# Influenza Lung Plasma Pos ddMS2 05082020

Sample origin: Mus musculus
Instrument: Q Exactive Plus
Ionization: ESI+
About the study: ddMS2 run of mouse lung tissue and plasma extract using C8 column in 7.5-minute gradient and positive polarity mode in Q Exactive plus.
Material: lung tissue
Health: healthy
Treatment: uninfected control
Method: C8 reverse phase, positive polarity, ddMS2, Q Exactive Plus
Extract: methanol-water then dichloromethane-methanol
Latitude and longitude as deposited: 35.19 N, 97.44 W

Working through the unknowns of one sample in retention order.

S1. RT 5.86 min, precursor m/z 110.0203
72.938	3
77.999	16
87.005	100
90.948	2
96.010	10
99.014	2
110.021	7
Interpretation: Probably not a sample metabolite as such: magnesium adduct ion, MgC2H4N3O+. A better scan would help confirm this. (p = 0.90)

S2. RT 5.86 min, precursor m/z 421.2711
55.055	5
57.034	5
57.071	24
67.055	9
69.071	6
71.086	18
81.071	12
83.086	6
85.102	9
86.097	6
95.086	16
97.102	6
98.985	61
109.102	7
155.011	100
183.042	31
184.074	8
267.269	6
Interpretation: Tentative composition C21H42O6P+. (p = 0.58).
Peak assignments: 55.055 = C4H7+; 57.034 = C3H5O+; 57.071 = C4H9+; 67.055 = C5H7+; 69.071 = C5H9+; 71.086 = C5H11+; 81.071 = C6H9+; 83.086 = C6H11+; 85.102 = C6H13+; 95.086 = C7H11+; 97.102 = C7H13+; 98.985 = H4O4P+; 109.102 = C8H13+; 155.011 = C3H8O5P+; 183.042 = C5H12O5P+; 267.269 = C18H35O+

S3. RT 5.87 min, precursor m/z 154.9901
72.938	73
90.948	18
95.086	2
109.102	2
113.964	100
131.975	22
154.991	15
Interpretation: Likely inorganic or metal-containing ion. (p = 0.80)

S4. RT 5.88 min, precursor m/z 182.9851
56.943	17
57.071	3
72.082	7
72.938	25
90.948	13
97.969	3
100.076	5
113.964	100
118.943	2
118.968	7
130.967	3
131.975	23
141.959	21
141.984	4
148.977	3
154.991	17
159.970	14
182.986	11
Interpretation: Likely inorganic or metal-containing ion. (p = 0.80)

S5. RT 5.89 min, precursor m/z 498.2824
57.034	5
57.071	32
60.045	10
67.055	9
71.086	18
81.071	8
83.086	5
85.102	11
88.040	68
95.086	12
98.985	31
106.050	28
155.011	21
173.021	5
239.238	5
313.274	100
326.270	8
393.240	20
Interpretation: Ion formula C22H45NO9P+; adduct and structure open. Likely class: Glycerophospholipids. (p = 1.00).
Peak assignments: 57.034 = C3H5O+; 57.071 = C4H9+; 60.045 = C2H6NO+; 67.055 = C5H7+; 71.086 = C5H11+; 81.071 = C6H9+; 83.086 = C6H11+; 85.102 = C6H13+; 88.040 = C3H6NO2+; 95.086 = C7H11+; 98.985 = H4O4P+; 106.050 = C3H8NO3+; 155.011 = C3H8O5P+; 173.021 = C3H10O6P+; 239.238 = C16H31O+; 326.270 = C19H36NO3+

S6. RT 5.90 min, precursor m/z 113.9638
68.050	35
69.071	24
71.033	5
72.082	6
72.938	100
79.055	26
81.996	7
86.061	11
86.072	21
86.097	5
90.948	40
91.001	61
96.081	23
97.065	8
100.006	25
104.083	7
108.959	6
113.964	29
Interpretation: Probably not a sample metabolite as such: iron adduct ion, FeC2H4NO+. (p = 0.97)

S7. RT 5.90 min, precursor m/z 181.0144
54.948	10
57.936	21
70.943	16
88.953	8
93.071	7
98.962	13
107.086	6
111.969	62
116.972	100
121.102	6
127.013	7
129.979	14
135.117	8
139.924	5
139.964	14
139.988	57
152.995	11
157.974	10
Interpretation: Likely inorganic or metal-containing ion. (p = 0.80)

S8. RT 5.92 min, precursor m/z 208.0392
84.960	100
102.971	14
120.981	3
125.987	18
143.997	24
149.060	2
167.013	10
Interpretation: Probably not a sample metabolite as such: calcium adduct ion, CaC7H10N3O2+. (p = 0.80)

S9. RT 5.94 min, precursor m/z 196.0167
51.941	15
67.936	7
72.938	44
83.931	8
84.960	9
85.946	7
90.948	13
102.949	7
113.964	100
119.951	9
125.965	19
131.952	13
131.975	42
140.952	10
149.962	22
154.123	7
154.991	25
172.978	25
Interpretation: Likely inorganic or metal-containing ion. (p = 0.80)

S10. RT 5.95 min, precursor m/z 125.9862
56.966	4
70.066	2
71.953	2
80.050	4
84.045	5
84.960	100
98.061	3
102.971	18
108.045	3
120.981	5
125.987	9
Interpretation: Probably not a sample metabolite as such: calcium adduct ion, CaC3H4NO2+. (p = 0.65)

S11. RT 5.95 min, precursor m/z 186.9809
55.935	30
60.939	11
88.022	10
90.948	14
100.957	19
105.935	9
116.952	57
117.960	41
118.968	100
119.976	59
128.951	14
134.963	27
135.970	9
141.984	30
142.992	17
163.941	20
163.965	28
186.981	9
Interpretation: Likely inorganic or metal-containing ion. (p = 0.80)

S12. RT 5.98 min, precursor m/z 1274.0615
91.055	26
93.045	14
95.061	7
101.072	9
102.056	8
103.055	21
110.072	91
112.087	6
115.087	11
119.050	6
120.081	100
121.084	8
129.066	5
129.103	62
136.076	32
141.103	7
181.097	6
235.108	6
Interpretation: By mass alone: 141.103 C7H13N2O+, 136.076 C8H10NO+, 129.103 C6H13N2O+, 129.066 C5H9N2O2+, 120.081 C8H10N+, 115.087 C5H11N2O+, 112.087 C5H10N3+, 110.072 C5H8N3+, 103.055 C8H7+, 102.056 C4H8NO2+, 101.072 C4H9N2O+, 95.061 C5H7N2+, 93.045 C5H5N2+, 91.055 C7H7+. Possible markers: 136.076 (tyrosine immonium), 120.081 (phenylalanine immonium), 110.072 (histidine immonium).

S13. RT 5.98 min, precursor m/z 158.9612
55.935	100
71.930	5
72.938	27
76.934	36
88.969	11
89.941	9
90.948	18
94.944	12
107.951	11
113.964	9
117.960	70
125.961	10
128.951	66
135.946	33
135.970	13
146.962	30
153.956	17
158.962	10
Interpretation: Likely inorganic or metal-containing ion. (p = 0.80)

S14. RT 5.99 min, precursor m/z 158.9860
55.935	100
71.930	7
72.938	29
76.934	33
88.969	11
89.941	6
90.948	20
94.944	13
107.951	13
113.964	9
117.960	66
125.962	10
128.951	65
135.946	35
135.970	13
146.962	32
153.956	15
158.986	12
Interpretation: Likely inorganic or metal-containing ion. (p = 0.80)

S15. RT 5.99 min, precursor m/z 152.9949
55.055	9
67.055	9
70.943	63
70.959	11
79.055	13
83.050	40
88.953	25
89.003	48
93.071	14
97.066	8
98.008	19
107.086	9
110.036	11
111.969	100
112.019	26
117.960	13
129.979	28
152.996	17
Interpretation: Likely inorganic or metal-containing ion. A better scan would help confirm this. (p = 0.78)

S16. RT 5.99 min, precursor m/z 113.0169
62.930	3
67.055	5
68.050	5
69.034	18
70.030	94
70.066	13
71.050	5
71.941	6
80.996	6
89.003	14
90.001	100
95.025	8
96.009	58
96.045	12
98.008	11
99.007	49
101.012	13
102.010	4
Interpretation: No annotation.

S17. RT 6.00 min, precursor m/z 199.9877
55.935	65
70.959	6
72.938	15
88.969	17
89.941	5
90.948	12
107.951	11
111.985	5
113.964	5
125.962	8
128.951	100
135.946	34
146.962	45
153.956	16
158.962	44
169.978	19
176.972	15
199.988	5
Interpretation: Likely inorganic or metal-containing ion. (p = 0.80)

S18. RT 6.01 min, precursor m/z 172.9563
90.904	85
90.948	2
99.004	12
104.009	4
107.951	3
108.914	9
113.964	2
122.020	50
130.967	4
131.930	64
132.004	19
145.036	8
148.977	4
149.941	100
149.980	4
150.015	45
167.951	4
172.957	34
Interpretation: Likely inorganic or metal-containing ion. (p = 0.80)

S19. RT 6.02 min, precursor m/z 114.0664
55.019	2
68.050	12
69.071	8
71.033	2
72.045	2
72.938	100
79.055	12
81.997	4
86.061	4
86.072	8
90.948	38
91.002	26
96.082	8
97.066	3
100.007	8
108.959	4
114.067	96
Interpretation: Ion formula C4H8N3O+; adduct and structure open. A better scan would help confirm this.

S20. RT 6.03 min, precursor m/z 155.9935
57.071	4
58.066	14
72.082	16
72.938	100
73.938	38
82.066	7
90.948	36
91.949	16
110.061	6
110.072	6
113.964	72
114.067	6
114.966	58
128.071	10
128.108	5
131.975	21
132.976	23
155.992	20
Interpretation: Likely inorganic or metal-containing ion. (p = 0.80)

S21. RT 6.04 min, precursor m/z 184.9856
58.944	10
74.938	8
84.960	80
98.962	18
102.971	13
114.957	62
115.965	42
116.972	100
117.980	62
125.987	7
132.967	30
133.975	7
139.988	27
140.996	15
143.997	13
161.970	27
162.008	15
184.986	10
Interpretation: Likely inorganic or metal-containing ion. (p = 0.80)

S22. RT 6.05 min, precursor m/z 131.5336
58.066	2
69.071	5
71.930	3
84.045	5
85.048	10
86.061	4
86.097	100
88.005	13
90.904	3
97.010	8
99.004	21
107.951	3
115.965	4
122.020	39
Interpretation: No confident match or formula.

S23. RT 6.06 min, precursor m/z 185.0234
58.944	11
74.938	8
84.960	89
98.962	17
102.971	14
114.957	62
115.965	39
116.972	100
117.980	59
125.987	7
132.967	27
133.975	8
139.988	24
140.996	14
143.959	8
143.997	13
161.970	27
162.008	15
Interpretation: Likely inorganic or metal-containing ion. (p = 0.80)

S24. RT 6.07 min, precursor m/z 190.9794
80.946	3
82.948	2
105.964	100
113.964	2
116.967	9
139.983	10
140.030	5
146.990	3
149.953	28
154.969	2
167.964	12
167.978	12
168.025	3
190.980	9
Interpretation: Likely inorganic or metal-containing ion. (p = 0.80)

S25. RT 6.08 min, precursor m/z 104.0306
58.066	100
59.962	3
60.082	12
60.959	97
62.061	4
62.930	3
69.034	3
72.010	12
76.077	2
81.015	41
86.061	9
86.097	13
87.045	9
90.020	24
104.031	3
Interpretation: No confident match or formula.
